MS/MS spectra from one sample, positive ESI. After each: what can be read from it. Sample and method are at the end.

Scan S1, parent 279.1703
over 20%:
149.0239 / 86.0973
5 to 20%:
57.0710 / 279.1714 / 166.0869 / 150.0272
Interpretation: Small ions: 86.0973 C5H12N+. Often a marker: 86.0973 (leucine or isoleucine immonium); isomers are possible. No formula scored well. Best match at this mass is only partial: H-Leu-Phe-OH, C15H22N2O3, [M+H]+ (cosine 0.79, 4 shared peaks). RT = 3.9 min

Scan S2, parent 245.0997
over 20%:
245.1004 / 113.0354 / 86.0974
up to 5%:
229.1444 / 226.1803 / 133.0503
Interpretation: Small ions: 133.0503 C5H9O4+. No formula scored well. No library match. RT = 4.9 min

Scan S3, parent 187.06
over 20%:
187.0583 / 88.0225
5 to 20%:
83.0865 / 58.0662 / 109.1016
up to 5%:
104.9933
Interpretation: Small ions: 83.0865 C6H11+. No formula scored well. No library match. RT = 2.7 min

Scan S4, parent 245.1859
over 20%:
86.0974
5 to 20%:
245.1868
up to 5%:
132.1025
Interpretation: Small ions: 86.0974 C5H12N+. Often a marker: 86.0974 (leucine or isoleucine immonium); isomers are possible. No formula scored well. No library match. RT = 4.4 min

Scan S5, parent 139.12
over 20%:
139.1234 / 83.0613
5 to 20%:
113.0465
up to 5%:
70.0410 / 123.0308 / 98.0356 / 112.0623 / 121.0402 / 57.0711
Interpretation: No formula scored well. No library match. RT = 5.4 min

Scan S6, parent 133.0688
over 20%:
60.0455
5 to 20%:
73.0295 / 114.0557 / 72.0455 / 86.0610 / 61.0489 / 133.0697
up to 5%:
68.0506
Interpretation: Ion formula C5H10NO3+; adduct and structure open. The selected precursor is its M+1 isotope peak. Estimated probability 0.97. RT = 5.2 min

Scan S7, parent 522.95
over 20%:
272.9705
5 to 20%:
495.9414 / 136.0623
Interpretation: Small ions: 136.0623 C5H6N5+. No formula scored well. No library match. RT = 4.3 min

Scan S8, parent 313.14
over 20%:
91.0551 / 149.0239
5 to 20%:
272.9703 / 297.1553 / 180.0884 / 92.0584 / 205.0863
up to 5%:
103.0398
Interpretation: Small ions: 91.0551 C7H7+. Often a marker: 91.0551 (benzyl or tropylium); isomers are possible. No formula scored well. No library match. RT = 4.5 min

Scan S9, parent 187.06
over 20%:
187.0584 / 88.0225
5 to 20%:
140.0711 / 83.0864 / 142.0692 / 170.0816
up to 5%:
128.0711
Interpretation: Small ions: 83.0864 C6H11+. No formula scored well. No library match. RT = 5.5 min

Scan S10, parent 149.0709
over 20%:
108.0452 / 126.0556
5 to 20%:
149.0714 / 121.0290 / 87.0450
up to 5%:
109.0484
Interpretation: Small ions: 108.0452 C6H6NO+, 87.0450 C4H7O2+. No formula scored well. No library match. RT = 2.5 min

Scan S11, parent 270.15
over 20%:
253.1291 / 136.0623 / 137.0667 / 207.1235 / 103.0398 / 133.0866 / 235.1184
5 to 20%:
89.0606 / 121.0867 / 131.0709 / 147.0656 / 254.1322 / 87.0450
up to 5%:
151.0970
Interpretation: Small ions: 136.0623 C5H6N5+, 133.0866 C6H13O3+, 121.0867 C5H13O3+, 89.0606 C4H9O2+, 87.0450 C4H7O2+. Often a marker: 136.0623 (protonated adenine), 133.0866 (polyethylene glycol unit), 89.0606 (polyethylene glycol unit); isomers are possible. No formula scored well. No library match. RT = 4.4 min

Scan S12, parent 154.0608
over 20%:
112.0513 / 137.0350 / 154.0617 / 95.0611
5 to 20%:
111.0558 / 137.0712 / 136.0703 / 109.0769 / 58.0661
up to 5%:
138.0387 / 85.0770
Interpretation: Small ions: 112.0513 C4H6N3O+, 111.0558 C5H7N2O+, 95.0611 C5H7N2+, 58.0661 C3H8N+. No formula scored well. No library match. RT = 2.9 min

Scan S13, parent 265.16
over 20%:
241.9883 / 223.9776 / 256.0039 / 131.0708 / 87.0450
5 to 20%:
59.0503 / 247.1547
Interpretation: Small ions: 131.0708 C6H11O3+, 87.0450 C4H7O2+. No formula scored well. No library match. RT = 2.3 min

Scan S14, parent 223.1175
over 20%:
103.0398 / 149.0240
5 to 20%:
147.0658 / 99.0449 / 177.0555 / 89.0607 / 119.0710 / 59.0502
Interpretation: Small ions: 119.0710 C5H11O3+, 103.0398 C4H7O3+, 89.0607 C4H9O2+. No formula scored well. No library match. RT = 4.8 min

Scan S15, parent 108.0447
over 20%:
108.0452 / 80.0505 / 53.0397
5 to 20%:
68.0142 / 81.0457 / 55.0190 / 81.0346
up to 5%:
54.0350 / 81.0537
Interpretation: Small ions: 81.0346 C5H5O+, 80.0505 C5H6N+. No formula scored well. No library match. RT = 2.5 min

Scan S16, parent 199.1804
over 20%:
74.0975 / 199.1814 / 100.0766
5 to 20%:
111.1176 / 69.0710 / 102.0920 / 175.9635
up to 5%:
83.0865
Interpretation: Small ions: 111.1176 C8H15+, 102.0920 C5H12NO+, 100.0766 C5H10NO+, 74.0975 C4H12N+. No formula scored well. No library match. RT = 5.4 min

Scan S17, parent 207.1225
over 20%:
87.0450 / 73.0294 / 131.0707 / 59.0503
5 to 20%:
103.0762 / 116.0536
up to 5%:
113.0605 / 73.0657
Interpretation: Small ions: 131.0707 C6H11O3+, 103.0762 C5H11O2+, 87.0450 C4H7O2+, 73.0294 C3H5O2+. No formula scored well. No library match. RT = 2.8 min

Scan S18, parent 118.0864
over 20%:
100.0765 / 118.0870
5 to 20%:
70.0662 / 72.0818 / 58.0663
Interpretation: Small ions: 100.0765 C5H10NO+, 72.0818 C4H10N+. No formula scored well. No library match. RT = 3.1 min

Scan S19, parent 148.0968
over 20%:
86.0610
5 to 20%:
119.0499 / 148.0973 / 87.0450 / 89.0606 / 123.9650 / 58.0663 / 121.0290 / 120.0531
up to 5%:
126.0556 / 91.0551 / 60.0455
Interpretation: Small ions: 89.0606 C4H9O2+, 87.0450 C4H7O2+, 86.0610 C4H8NO+. No formula scored well. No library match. RT = 2.4 min

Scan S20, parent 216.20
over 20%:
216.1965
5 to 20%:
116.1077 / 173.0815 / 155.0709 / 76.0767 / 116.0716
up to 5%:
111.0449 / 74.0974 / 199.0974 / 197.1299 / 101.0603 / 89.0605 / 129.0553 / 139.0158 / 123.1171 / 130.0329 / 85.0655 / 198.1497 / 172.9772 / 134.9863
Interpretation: No formula scored well. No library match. RT = 4.4 min

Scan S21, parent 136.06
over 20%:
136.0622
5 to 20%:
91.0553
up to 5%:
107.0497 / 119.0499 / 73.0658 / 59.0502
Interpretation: Small ions: 73.0658 C4H9O+. No formula scored well. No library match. RT = 3.5 min

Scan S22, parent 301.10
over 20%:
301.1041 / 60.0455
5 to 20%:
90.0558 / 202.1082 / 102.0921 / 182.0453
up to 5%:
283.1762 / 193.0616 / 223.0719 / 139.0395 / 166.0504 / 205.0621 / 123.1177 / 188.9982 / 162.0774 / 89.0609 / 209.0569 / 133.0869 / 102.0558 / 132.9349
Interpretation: Small ions: 133.0869 C6H13O3+, 102.0921 C5H12NO+, 102.0558 C4H8NO2+, 90.0558 C3H8NO2+. No formula scored well. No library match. RT = 4.3 min

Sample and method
Source: Avena barbata
Instrument: Q Exactive
Preparation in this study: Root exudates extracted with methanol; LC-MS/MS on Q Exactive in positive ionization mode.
Setting: hydroponic culture
Time: 12 weeks
Extract: methanol
Material: root exudate
Method: positive mode, MS/MS, Q Exactive
Dataset: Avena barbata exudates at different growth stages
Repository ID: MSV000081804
